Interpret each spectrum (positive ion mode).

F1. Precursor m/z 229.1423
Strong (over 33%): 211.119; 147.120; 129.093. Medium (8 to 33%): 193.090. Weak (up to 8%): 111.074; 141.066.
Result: Best ion formula, uncertain: C12H21O4+. A better scan would help confirm this. Some main peaks are unassigned, so the spectrum may be mixed. tR 0.1 min.

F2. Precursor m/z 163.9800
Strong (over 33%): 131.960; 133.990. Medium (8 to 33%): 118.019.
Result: Reads as inorganic or metal-containing ion. A better scan would help confirm this. tR 0.2 min.

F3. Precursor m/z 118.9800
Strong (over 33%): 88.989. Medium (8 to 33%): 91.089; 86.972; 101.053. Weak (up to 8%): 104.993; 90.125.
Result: Reads as inorganic or metal-containing ion. A better scan would help confirm this. tR 0.4 min.

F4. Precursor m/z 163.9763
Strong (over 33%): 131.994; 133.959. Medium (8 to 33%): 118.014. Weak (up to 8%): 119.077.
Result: Reads as inorganic or metal-containing ion. A better scan would help confirm this. tR 0.4 min.

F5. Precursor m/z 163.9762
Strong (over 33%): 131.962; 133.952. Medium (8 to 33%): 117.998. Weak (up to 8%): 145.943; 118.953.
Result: Reads as inorganic or metal-containing ion. A better scan would help confirm this. tR 0.8 min.

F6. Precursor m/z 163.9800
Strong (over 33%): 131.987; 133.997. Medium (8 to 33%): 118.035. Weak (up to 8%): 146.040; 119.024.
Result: Probably not a sample metabolite as such: chromium adduct ion, CrC5H6NO2+. A better scan would help confirm this. tR 0.8 min.

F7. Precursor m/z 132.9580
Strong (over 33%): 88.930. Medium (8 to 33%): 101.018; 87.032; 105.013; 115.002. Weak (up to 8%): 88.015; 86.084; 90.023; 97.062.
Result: Reads as inorganic or metal-containing ion. A better scan would help confirm this. tR 0.8 min.

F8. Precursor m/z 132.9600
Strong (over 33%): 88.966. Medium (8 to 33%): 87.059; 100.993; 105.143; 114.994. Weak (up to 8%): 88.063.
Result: Reads as inorganic or metal-containing ion. A better scan would help confirm this. tR 0.9 min.

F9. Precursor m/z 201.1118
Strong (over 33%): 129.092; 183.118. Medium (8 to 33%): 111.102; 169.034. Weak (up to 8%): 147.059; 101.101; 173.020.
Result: Best ion formula, uncertain: C10H17O4+. A better scan would help confirm this. tR 1.2 min.

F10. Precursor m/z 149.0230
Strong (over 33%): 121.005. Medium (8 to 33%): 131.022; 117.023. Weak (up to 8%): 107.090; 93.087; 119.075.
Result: Best ion formula, uncertain: C8H5O3+. A better scan would help confirm this. Some main peaks are unassigned, so the spectrum may be mixed. tR 1.2 min.

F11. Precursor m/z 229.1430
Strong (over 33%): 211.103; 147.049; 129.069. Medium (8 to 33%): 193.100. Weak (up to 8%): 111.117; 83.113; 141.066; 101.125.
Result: Best ion formula, uncertain: C12H21O4+. A better scan would help confirm this. Some main peaks are unassigned, so the spectrum may be mixed. tR 1.3 min.

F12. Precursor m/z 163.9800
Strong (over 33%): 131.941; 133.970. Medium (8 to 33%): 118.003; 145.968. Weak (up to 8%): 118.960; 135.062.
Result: Reads as inorganic or metal-containing ion. A better scan would help confirm this. tR 1.5 min.

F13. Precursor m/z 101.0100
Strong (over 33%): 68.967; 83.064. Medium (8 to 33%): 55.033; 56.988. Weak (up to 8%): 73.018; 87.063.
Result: Reads as inorganic or metal-containing ion. A better scan would help confirm this. tR 1.5 min.

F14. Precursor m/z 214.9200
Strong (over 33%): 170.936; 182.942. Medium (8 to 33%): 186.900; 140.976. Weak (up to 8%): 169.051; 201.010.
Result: Reads as inorganic or metal-containing ion. tR 1.6 min.

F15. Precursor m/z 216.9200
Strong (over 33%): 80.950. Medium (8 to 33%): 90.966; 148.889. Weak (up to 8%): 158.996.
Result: Reads as inorganic or metal-containing ion. tR 1.8 min.

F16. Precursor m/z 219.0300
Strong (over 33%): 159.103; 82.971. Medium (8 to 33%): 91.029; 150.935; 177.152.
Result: Reads as inorganic or metal-containing ion. A better scan would help confirm this. tR 1.8 min.

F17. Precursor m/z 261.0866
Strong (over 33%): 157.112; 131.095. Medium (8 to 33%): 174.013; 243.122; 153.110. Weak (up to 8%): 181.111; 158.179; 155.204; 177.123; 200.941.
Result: Ion formula C8H18N2NaO4S+; adduct and structure open. A better scan would help confirm this. Some main peaks are unassigned, so the spectrum may be mixed. tR 1.8 min.

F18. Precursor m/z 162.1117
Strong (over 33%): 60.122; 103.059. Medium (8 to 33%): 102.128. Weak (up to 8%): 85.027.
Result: Best ion formula, uncertain: C7H16NO3+. A better scan would help confirm this. Some main peaks are unassigned, so the spectrum may be mixed. tR 1.9 min.

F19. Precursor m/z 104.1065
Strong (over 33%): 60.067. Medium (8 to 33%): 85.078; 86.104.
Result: Best ion formula, uncertain: C5H14NO+. A better scan would help confirm this. Some main peaks are unassigned, so the spectrum may be mixed. tR 1.9 min.

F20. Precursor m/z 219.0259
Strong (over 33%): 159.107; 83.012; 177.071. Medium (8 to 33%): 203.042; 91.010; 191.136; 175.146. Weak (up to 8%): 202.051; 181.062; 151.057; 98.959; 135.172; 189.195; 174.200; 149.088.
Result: Reads as inorganic or metal-containing ion. A better scan would help confirm this. tR 1.9 min.

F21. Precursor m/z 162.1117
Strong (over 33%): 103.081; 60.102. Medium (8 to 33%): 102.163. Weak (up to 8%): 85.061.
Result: Best ion formula, uncertain: C7H16NO3+. A better scan would help confirm this. Some main peaks are unassigned, so the spectrum may be mixed. tR 1.9 min.

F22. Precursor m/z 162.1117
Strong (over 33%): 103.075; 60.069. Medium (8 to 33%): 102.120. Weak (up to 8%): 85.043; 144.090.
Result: Best ion formula, uncertain: C7H16NO3+. Some main peaks are unassigned, so the spectrum may be mixed. tR 2.0 min.

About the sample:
Species: Homo sapiens
Instrument: LTQ Orbitrap Velos (Thermo Scientific)
Preparation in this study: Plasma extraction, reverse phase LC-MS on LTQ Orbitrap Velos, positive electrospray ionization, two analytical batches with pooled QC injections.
Material: maternal plasma
Dataset: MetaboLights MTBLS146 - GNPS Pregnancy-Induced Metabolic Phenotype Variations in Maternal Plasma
